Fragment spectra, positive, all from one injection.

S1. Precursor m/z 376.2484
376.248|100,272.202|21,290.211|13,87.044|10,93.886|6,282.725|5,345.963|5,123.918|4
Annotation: Ion formula probably C22H34NO4+. RT = 4.1 min.
Assigned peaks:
  376.248 = precursor
  290.211 = C18H28NO2+ (C4H6O2 lost)
  272.202 = C18H26NO+
  87.044 = C4H7O2+

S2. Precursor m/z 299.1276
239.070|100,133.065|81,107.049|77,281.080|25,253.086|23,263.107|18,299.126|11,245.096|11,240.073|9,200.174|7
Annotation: [M+H]+ of C18H18O4, probably Enterolactone, O=C1OCC(Cc2cccc(O)c2)C1Cc1cccc(O)c1. Likely class: Furanoid lignans. RT = 4.2 min.
Assigned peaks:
  299.126 = precursor
  263.107 = C18H15O2+ (2 H2O lost)
  253.086 = C16H13O3+ (C2H6O lost)
  245.096 = C18H13O+ (3 H2O lost)
  239.070 = C15H11O3+ (C3H8O lost)
  133.065 = C9H9O+
  107.049 = C7H7O+ from *Cc1cccc(O)c1
Ranked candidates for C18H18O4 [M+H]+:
  Enterolactone, O=C1OCC(Cc2cccc(O)c2)C1Cc1cccc(O)c1 83%
  something else 17%

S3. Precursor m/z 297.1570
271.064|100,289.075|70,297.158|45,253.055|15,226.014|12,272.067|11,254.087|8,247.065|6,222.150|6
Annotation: Reads as magnesium adduct ion (MgC9H27N3O4S+). RT = 4.4 min

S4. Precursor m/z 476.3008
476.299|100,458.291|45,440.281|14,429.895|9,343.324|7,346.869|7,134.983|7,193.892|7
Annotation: Ion formula probably C27H42NO6+. RT = 4.5 min.
Assigned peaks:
  476.299 = precursor
  458.291 = C27H40NO5+ (H2O lost)
  440.281 = C27H38NO4+ (2 H2O lost)
  343.324 = C24H41N+•
Ranked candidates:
  Zygadenine, CC1CCC2N(C1)CC1C(C(O)C(O)C3(O)C1CC14OC5(O)C(O)CCC1(C)C5CCC34)C2(C)O as [M+H-H2O]+ 9%
  CC1CN(CC(=O)C2CCC3(O)C4=CC(=O)C5CC(O)C(O)CC5(C)C4CCC23C)CC(C)O1 as [M+H]+ 3%
  something else 88%

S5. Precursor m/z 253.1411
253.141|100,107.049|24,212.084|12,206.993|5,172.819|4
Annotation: Ion formula C12H22NaO4+; adduct and structure open. This scan alone may not settle the call. RT = 4.5 min.
Assigned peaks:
  253.141 = precursor
  107.049 = C7H7O+

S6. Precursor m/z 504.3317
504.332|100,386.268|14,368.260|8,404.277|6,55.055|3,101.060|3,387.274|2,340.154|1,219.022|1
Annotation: C29H46NO6+; most likely C29H45NO6 as [M+H]+. No structure assigned. RT = 4.5 min.
Assigned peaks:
  504.332 = precursor
  386.268 = C24H36NO3+
  368.260 = C24H34NO2+
  101.060 = C5H9O2+
  55.055 = C4H7+

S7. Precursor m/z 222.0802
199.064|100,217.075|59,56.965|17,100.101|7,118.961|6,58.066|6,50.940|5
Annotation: Reads as calcium adduct ion (CaC10H16NO2+). RT = 4.5 min

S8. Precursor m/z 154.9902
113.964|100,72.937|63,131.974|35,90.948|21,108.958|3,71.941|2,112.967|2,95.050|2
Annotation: Reads as inorganic or metal-containing ion. RT = 4.6 min

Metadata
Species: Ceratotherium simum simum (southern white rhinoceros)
Acquired on: Q Exactive
Sample: setting: zoo; health: healthy; extract: methanol-water (1:1); sex: female; latitude and longitude as deposited: 32.88 N, 117.23 W; material: feces; method: C18 reverse phase, positive ESI, Q Exactive
Study: SD Zoo - Rhino fecal samples 2019
Repository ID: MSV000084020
